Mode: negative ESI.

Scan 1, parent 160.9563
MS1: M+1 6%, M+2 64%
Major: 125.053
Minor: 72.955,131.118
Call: Best ion formula, uncertain: C6H3Cl2O-. May be an in-source fragment. Some main peaks are unassigned, so the spectrum may be mixed. RT = 48.2 min Collision energy 35.

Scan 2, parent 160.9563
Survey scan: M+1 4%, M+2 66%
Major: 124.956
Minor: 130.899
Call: Best ion formula, uncertain: C6H3Cl2O-. May be an in-source fragment. RT = 48.4 min Collision energy 35.

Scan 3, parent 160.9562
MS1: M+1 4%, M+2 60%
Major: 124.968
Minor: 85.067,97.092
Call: Best ion formula, uncertain: C6H3Cl2O-. May be an in-source fragment. Some main peaks are unassigned, so the spectrum may be mixed. RT = 48.0 min Collision energy 35.

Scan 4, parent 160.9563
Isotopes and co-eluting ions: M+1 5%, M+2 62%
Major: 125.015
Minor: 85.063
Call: Best ion formula, uncertain: C6H3Cl2O-. May be an in-source fragment. Some main peaks are unassigned, so the spectrum may be mixed. RT = 47.9 min Collision energy 35.

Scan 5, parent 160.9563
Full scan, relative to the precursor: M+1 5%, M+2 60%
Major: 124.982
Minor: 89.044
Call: Composition C6H3Cl2O-; not identified further. May be an in-source fragment. Some main peaks are unassigned, so the spectrum may be mixed. RT = 48.2 min Collision energy 35.

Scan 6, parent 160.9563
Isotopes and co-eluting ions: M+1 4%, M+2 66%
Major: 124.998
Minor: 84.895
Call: Best ion formula, uncertain: C6H3Cl2O-. May be an in-source fragment. Some main peaks are unassigned, so the spectrum may be mixed. RT = 48.3 min Collision energy 35.

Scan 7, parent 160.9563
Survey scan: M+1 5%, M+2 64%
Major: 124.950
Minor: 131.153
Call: Reads as inorganic or metal-containing ion. Confidence 0.65. RT = 48.1 min Collision energy 35.

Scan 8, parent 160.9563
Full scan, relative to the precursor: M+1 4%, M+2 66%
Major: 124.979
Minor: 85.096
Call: Best ion formula, uncertain: C6H3Cl2O-. Confidence 0.68. RT = 48.4 min Collision energy 35.

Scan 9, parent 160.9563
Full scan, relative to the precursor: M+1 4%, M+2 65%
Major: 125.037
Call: Best ion formula, uncertain: C6H3Cl2O-. May be an in-source fragment. Some main peaks are unassigned, so the spectrum may be mixed. RT = 47.7 min Collision energy 35.

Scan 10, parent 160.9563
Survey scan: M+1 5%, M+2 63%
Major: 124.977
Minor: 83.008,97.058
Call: Composition C6H3Cl2O-; not identified further. May be an in-source fragment. Some main peaks are unassigned, so the spectrum may be mixed. RT = 48.2 min Collision energy 35.

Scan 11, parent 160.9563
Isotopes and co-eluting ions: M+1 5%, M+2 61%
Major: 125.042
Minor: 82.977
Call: Best ion formula, uncertain: C6H3Cl2O-. May be an in-source fragment. Some main peaks are unassigned, so the spectrum may be mixed. RT = 47.7 min Collision energy 35.

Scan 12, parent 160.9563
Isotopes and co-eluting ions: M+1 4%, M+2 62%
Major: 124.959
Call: Best ion formula, uncertain: C6H3Cl2O-. May be an in-source fragment. Some main peaks are unassigned, so the spectrum may be mixed. RT = 48.3 min Collision energy 35.

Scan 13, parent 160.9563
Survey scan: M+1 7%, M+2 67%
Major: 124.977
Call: Best ion formula, uncertain: C6H3Cl2O-. May be an in-source fragment. Some main peaks are unassigned, so the spectrum may be mixed. RT = 47.9 min Collision energy 35.

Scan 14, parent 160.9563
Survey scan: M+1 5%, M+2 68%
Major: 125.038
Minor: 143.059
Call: Best ion formula, uncertain: C6H3Cl2O-. May be an in-source fragment. Some main peaks are unassigned, so the spectrum may be mixed. RT = 47.8 min Collision energy 35.

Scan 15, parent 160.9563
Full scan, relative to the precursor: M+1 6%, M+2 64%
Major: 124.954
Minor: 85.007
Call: Composition C6H3Cl2O-; not identified further. May be an in-source fragment. Some main peaks are unassigned, so the spectrum may be mixed. RT = 48.1 min Collision energy 35.

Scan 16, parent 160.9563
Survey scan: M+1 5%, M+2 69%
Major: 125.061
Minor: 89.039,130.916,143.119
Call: Best ion formula, uncertain: C6H3Cl2O-. May be an in-source fragment. Some main peaks are unassigned, so the spectrum may be mixed. RT = 48.0 min Collision energy 35.

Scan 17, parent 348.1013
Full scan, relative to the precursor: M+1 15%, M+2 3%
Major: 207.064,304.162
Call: Tentatively Ampicillin, CC1(C)SC2C(NC(=O)C(N)c3ccccc3)C(=O)N2C1C(=O)O or a related isomer (C16H19N3O4S, [M-H]-). Confidence 0.64. RT = 48.1 min Collision energy 35.
Candidates for C16H19N3O4S [M-H]-, with the chance of each: Ampicillin, CC1(C)SC2C(NC(=O)C(N)c3ccccc3)C(=O)N2C1C(=O)O (0.49); other (0.51)

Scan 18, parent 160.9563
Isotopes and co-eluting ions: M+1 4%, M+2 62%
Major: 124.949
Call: Best ion formula, uncertain: C6H3Cl2O-. May be an in-source fragment. Some main peaks are unassigned, so the spectrum may be mixed. RT = 48.1 min Collision energy 35.

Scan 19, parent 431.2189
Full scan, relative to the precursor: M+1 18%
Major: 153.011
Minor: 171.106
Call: A weak lead: LPA 18:3, C21H37O7P, [M-H]-. A better scan would help confirm this. Confidence 0.66. RT = 47.8 min Collision energy 35.

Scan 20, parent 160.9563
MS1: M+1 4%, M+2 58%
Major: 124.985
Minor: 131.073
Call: Best ion formula, uncertain: C6H3Cl2O-. May be an in-source fragment. Some main peaks are unassigned, so the spectrum may be mixed. RT = 47.9 min Collision energy 35.

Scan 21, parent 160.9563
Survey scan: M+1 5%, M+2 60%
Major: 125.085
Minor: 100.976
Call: Best ion formula, uncertain: C6H3Cl2O-. May be an in-source fragment. Some main peaks are unassigned, so the spectrum may be mixed. RT = 47.7 min Collision energy 35.

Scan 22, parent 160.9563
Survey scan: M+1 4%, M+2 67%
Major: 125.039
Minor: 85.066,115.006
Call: Best ion formula, uncertain: C6H3Cl2O-. May be an in-source fragment. Some main peaks are unassigned, so the spectrum may be mixed. RT = 47.8 min Collision energy 35.

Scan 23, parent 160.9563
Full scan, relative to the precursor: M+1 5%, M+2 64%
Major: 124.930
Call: Composition C6H3Cl2O-; not identified further. May be an in-source fragment. Some main peaks are unassigned, so the spectrum may be mixed. RT = 48.4 min Collision energy 35.

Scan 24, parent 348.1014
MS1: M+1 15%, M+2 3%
Major: 207.024 [C9H7N2O2S-],304.040 [C13H10N3O4S- (loss of C3H8)]
Call: Tentatively Ampicillin, CC1(C)SC2C(NC(=O)C(N)c3ccccc3)C(=O)N2C1C(=O)O or a related isomer (C16H19N3O4S, [M-H]-). A better scan would help confirm this. Confidence 0.56. RT = 48.2 min Collision energy 35.
Candidates for C16H19N3O4S [M-H]-, with the chance of each: Ampicillin, CC1(C)SC2C(NC(=O)C(N)c3ccccc3)C(=O)N2C1C(=O)O (0.56); CC1(C)SC2CN(NC(=O)Cc3ccccc3)C(=O)N2C1C(=O)O (0.06); Penicillin T, CC1(C)SC2C(NC(=O)Cc3ccc(N)cc3)C(=O)N2C1C(=O)O (0.06); cephradine, CC1=C(C(=O)O)N2C(=O)C(NC(=O)C(N)C3=CCC=CC3)C2SC1 (0.04); other (0.28)

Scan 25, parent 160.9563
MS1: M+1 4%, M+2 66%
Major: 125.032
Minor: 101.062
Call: Best ion formula, uncertain: C6H3Cl2O-. May be an in-source fragment. Some main peaks are unassigned, so the spectrum may be mixed. RT = 47.8 min Collision energy 35.

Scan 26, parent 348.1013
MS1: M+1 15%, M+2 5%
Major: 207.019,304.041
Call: Best ion formula, uncertain: C16H18N3O4S-. A better scan would help confirm this. Some main peaks are unassigned, so the spectrum may be mixed. RT = 48.2 min Collision energy 35.

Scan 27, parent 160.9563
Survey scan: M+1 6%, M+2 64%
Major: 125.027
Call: Best ion formula, uncertain: C6H3Cl2O-. May be an in-source fragment. Some main peaks are unassigned, so the spectrum may be mixed. RT = 47.7 min Collision energy 35.

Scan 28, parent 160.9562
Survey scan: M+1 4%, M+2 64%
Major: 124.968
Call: Reads as inorganic or metal-containing ion. Confidence 0.65. RT = 48.0 min Collision energy 35.

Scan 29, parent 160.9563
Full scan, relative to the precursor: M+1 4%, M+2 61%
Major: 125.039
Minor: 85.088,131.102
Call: Best ion formula, uncertain: C6H3Cl2O-. May be an in-source fragment. Some main peaks are unassigned, so the spectrum may be mixed. RT = 48.0 min Collision energy 35.

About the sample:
Listed for the study as a whole: Jatropha curcas, blank sample
MS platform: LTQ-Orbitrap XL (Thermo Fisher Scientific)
Run details: dev stage: stage 2; organism: Jatropha curcas; isolate: KDRI2022_SE15_JC0002; tissue: fruit
Title: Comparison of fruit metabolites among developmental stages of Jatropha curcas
